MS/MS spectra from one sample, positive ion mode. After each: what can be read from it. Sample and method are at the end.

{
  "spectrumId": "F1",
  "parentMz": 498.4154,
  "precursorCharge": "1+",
  "data": [[313.274,1000,"C19H37O3+"],[133.101,486,"C10H13+"],[93.071,349,"C7H9+"],[151.112,227,"C10H15O+"],[95.086,94,"C7H11+"],[81.071,92,"C6H9+"],[481.390,78,"C29H53O5+ (loss of NH3)"],[123.117,78,"C9H15+"],[109.102,73,"C8H13+"],[125.097,61,"C8H13O+"]]
}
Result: Tentative composition C29H56NO5+. Observed at 657 s.

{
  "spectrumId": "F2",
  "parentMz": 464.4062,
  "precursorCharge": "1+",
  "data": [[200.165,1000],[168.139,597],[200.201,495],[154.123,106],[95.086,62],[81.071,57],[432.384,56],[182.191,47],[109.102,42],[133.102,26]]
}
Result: Fragments with one fitting formula: 95.086 C7H11+, 81.071 C6H9+. Formula: undetermined. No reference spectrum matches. Observed at 644 s.

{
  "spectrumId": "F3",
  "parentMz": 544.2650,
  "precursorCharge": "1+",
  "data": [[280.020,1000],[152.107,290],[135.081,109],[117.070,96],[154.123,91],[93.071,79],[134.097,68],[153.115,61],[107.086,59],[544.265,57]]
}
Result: Fragments with one fitting formula: 134.097 C9H12N+, 117.070 C9H9+, 107.086 C8H11+, 93.071 C7H9+. Formula: undetermined. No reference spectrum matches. Observed at 696 s.

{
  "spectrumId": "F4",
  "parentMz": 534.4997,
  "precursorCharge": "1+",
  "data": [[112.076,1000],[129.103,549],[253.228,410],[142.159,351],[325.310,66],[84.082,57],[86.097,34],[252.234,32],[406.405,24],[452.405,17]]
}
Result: Ranked ion formulas (unconfirmed): C33H64N3O2+ (91% of fragment height). Top candidate: [M+H]+ of C33H63N3O2. Under C33H64N3O2+: fragments: 253.228 C15H29N2O+, 142.159 C9H20N+, 129.103 C6H13N2O+, 112.076 C6H10NO+, 84.082 C5H10N+. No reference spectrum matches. Observed at 702 s.

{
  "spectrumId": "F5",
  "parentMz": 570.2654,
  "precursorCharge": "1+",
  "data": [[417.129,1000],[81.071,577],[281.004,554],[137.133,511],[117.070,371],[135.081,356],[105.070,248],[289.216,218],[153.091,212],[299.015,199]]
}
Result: Fragments with one fitting formula: 137.133 C10H17+, 117.070 C9H9+, 105.070 C8H9+, 81.071 C6H9+. Ranked ion formulas (unconfirmed): C26H40N3O11+ (96% of fragment height). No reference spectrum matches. Observed at 647 s.

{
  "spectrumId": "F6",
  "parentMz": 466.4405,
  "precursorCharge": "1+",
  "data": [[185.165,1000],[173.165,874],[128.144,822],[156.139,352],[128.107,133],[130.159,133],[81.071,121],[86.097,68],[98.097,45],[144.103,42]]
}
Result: Fragments with one fitting formula: 130.159 C8H20N+, 128.144 C8H18N+, 128.107 C7H14NO+, 86.097 C5H12N+, 81.071 C6H9+. Formula: undetermined. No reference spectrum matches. Observed at 640 s.

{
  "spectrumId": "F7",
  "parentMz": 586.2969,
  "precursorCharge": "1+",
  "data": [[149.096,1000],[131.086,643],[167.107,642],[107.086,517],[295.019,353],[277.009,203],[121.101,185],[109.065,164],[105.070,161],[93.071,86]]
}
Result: Fragments with one fitting formula: 131.086 C10H11+, 121.101 C9H13+, 109.065 C7H9O+, 107.086 C8H11+, 105.070 C8H9+, 93.071 C7H9+. Formula: undetermined. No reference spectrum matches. Observed at 644 s.

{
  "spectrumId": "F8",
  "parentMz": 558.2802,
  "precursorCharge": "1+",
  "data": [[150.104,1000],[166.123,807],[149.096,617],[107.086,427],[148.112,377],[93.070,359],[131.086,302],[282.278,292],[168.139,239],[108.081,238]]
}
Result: Fragments with one fitting formula: 168.139 C10H18NO+, 131.086 C10H11+, 108.081 C7H10N+, 107.086 C8H11+, 93.070 C7H9+. Formula: undetermined. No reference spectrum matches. Observed at 637 s.

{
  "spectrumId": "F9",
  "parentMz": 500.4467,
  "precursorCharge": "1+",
  "data": [[187.148,1000,"C14H19+"],[204.175,337,"C14H22N+"],[145.101,309,"C11H13+"],[131.086,261,"C10H11+"],[119.086,203,"C9H11+"],[159.117,171,"C12H15+"],[93.071,167,"C7H9+"],[219.175,144,"C15H23O+"],[236.201,137,"C15H26NO+"],[105.071,130,"C8H9+"]]
}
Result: Tentative composition C33H58NO2+. Observed at 702 s.

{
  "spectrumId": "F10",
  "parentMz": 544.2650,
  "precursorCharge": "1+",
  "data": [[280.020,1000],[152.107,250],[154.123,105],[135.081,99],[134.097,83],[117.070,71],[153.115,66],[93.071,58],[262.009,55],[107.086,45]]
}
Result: Fragments with one fitting formula: 134.097 C9H12N+, 117.070 C9H9+, 93.071 C7H9+. Ranked ion formulas (unconfirmed): C24H44NNaO9P+ (97% of fragment height). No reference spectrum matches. Observed at 663 s.

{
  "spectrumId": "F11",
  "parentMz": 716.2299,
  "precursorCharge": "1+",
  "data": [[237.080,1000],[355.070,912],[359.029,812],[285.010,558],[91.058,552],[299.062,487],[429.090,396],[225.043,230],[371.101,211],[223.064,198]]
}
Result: Reads as siloxane background ion. Observed at 711 s.

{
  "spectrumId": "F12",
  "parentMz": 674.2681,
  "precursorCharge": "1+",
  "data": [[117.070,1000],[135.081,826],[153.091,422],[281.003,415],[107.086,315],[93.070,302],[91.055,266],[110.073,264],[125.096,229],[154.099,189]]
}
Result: Fragments with one fitting formula: 125.096 C8H13O+, 117.070 C9H9+, 107.086 C8H11+, 93.070 C7H9+, 91.055 C7H7+. Often a marker: 91.055 (benzyl or tropylium); isomers are possible. Ranked ion formulas (unconfirmed): C30H44NO16+ (96% of fragment height). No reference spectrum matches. Observed at 633 s.

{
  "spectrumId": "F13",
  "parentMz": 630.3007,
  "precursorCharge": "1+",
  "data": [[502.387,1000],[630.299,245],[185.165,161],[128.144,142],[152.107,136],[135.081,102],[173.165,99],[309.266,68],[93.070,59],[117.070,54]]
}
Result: Fragments with one fitting formula: 173.165 C9H21N2O+, 135.081 C9H11O+, 128.144 C8H18N+, 117.070 C9H9+, 93.070 C7H9+. Formula: undetermined. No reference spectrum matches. Observed at 645 s.

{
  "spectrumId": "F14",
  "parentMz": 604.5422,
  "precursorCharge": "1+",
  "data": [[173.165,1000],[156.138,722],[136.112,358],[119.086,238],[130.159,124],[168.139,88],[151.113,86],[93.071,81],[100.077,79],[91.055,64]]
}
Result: Fragments with one fitting formula: 168.139 C10H18NO+, 151.113 C10H15O+, 136.112 C9H14N+, 130.159 C8H20N+, 119.086 C9H11+, 100.077 C5H10NO+, 91.055 C7H7+. Ranked ion formulas (unconfirmed): C37H70N3O3+ (90% of fragment height). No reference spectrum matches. Observed at 701 s.

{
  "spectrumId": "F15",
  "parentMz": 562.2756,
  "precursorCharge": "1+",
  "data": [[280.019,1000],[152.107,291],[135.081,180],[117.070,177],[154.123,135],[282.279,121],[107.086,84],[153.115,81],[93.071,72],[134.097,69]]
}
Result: Fragments with one fitting formula: 134.097 C9H12N+, 117.070 C9H9+, 107.086 C8H11+, 93.071 C7H9+. Formula: undetermined. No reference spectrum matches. Observed at 661 s.

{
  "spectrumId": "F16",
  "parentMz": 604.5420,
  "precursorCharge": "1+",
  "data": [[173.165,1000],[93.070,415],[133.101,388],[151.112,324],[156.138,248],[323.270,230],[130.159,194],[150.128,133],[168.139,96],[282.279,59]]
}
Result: Fragments with one fitting formula: 150.128 C10H16N+, 133.101 C10H13+, 130.159 C8H20N+, 93.070 C7H9+. Ranked ion formulas (unconfirmed): C37H70N3O3+ (98% of fragment height). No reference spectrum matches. Observed at 663 s.

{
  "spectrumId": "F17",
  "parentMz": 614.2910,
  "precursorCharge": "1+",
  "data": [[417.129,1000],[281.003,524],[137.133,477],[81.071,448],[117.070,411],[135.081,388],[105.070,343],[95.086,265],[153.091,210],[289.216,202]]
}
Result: Fragments with one fitting formula: 137.133 C10H17+, 117.070 C9H9+, 105.070 C8H9+, 95.086 C7H11+, 81.071 C6H9+. Formula: undetermined. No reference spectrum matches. Observed at 634 s.

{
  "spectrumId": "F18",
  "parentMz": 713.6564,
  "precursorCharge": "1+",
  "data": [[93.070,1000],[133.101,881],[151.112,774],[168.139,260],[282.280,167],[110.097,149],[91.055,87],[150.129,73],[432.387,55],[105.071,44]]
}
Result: Ranked ion formulas (unconfirmed): C46H85N2O3+ (100% of fragment height). Top candidate: [M+H]+ of C46H84N2O3. Under C46H85N2O3+: peaks explained: 432.387 C28H50NO2+, 282.280 C18H36NO+, 168.139 C10H18NO+, 151.112 C10H15O+, 150.129 C10H16N+, 133.101 C10H13+, 110.097 C7H12N+, 105.071 C8H9+, 93.070 C7H9+, 91.055 C7H7+. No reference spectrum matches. Observed at 722 s.

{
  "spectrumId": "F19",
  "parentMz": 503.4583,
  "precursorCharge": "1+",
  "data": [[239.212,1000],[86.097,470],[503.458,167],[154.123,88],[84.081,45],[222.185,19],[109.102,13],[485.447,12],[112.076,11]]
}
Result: Ranked ion formulas (unconfirmed): C32H59N2O2+ (100% of fragment height). Top candidate: [M+H]+ of C32H58N2O2. Under C32H59N2O2+: assigned ions: 239.212 C14H27N2O+, 154.123 C9H16NO+, 86.097 C5H12N+, 84.081 C5H10N+. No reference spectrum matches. Observed at 632 s.

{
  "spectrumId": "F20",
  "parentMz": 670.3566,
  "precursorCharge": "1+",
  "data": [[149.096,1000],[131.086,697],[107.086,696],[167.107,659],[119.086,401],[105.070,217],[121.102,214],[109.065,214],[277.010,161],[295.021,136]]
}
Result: Fragments with one fitting formula: 131.086 C10H11+, 121.102 C9H13+, 119.086 C9H11+, 109.065 C7H9O+, 107.086 C8H11+, 105.070 C8H9+. Ranked ion formulas (unconfirmed): C30H57NO13P+ (97% of fragment height). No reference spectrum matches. Observed at 679 s.

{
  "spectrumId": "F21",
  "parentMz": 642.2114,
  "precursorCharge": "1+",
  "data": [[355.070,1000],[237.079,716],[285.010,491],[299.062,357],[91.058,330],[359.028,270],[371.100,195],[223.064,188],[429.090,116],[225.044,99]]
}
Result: Reads as siloxane background ion. Observed at 666 s.

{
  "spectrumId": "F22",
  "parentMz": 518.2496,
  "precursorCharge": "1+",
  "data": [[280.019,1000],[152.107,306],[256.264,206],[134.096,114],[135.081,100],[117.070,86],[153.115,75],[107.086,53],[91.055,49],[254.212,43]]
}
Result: Fragments with one fitting formula: 134.096 C9H12N+, 117.070 C9H9+, 107.086 C8H11+. Formula: undetermined. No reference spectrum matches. Observed at 654 s.

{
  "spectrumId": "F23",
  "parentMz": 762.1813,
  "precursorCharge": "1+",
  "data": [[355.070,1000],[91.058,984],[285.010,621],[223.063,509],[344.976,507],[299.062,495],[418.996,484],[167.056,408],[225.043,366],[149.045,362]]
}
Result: Reads as siloxane background ion. Observed at 649 s.

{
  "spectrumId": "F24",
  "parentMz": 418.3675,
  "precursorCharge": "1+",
  "data": [[154.123,1000,"C9H16NO+"],[119.086,502,"C9H11+"],[93.070,480,"C7H9+"],[95.086,419,"C7H11+"],[136.112,403,"C9H14N+"],[282.280,251,"C18H36NO+"],[137.096,220,"C9H13O+"],[91.055,196,"C7H7+"],[109.102,134,"C8H13+"],[110.097,96,"C7H12N+"]]
}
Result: Tentative composition C27H48NO2+. Observed at 684 s.

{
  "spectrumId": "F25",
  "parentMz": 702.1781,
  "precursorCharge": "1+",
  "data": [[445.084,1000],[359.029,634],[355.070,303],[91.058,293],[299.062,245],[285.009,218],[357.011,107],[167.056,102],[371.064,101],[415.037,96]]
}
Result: Reads as siloxane background ion. Observed at 674 s.

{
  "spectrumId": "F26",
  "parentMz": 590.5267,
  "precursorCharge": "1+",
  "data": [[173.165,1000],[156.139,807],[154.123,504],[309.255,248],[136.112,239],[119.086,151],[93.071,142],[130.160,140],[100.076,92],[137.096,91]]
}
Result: Fragments with one fitting formula: 136.112 C9H14N+, 130.160 C8H20N+, 119.086 C9H11+, 100.076 C5H10NO+, 93.071 C7H9+. Ranked ion formulas (unconfirmed): C36H68N3O3+ (95% of fragment height). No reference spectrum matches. Observed at 654 s.

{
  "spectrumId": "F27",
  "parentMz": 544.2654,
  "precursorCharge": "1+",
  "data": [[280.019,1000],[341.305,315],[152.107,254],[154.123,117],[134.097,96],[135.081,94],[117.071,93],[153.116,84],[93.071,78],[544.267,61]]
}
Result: Fragments with one fitting formula: 135.081 C9H11O+, 134.097 C9H12N+, 117.071 C9H9+, 93.071 C7H9+. Formula: undetermined. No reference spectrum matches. Observed at 733 s.

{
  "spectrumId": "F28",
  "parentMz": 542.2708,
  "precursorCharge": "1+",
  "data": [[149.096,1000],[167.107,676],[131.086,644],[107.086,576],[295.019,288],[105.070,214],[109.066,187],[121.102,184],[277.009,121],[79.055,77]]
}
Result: Fragments with one fitting formula: 131.086 C10H11+, 121.102 C9H13+, 109.066 C7H9O+, 107.086 C8H11+, 105.070 C8H9+, 79.055 C6H7+. Formula: undetermined. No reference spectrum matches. Observed at 653 s.

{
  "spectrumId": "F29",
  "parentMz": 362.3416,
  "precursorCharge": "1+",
  "data": [[81.071,1000,"C6H9+"],[282.280,972,"C18H36NO+ (loss of C6H8)"],[247.243,355,"C18H31+"],[265.253,326,"C18H33O+ (loss of C6H11N)"],[97.102,290,"C7H13+"],[135.117,258,"C10H15+"],[95.086,245,"C7H11+"],[83.086,239,"C6H11+"],[111.082,156,"C7H11O+"],[100.076,147,"C5H10NO+"]]
}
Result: Likely formula C24H43NO ([M+H]+, ion C24H44NO+). Observed at 636 s.

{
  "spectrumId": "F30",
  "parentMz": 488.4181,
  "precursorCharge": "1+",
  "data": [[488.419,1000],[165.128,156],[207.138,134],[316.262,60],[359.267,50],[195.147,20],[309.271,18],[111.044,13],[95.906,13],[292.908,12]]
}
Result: Formula: undetermined. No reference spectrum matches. Observed at 638 s.

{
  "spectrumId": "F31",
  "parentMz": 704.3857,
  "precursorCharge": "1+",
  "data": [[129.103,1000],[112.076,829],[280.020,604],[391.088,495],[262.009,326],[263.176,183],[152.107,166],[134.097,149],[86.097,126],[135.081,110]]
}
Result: Fragments with one fitting formula: 134.097 C9H12N+, 129.103 C6H13N2O+, 112.076 C6H10NO+, 86.097 C5H12N+. Formula: undetermined. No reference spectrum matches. Observed at 648 s.

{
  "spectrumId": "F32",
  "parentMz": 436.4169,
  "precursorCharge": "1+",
  "data": [[95.086,1000,"C7H11+"],[81.071,854,"C6H9+"],[282.279,469,"C18H36NO+"],[172.170,426,"C10H22NO+"],[137.133,367,"C10H17+"],[155.143,186,"C10H19O+"],[247.243,144,"C18H31+"],[265.253,120,"C18H33O+"],[154.123,114,"C9H16NO+"],[172.133,113,"C9H18NO2+"]]
}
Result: Tentatively the lipid NAE 26:2 (C28H53NO2, [M+H]+). Observed at 671 s.

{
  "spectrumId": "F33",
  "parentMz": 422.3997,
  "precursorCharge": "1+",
  "data": [[81.071,1000,"C6H9+"],[123.117,716,"C9H15+"],[282.279,471],[158.154,214,"C9H20NO+"],[141.127,196,"C9H17O+"],[83.086,131,"C6H11+"],[97.102,126,"C7H13+"],[95.086,116,"C7H11+"],[265.253,116,"C18H33O+"],[247.242,115,"C18H31+"]]
}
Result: Tentative composition C27H52NO2+. Observed at 650 s.

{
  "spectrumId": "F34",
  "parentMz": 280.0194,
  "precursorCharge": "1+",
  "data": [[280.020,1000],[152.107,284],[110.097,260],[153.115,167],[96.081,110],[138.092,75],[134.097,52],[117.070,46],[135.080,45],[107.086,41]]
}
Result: Formula: undetermined. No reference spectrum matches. Observed at 661 s.

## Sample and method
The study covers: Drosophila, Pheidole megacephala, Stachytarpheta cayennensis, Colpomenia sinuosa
Mass spectrometer: Q Exactive
Preparation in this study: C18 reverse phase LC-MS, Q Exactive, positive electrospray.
Extract: methanol (100%)
Material: seawater dissolved organic matter
Latitude and longitude as deposited: 21.64 N, 158.07 W
Method: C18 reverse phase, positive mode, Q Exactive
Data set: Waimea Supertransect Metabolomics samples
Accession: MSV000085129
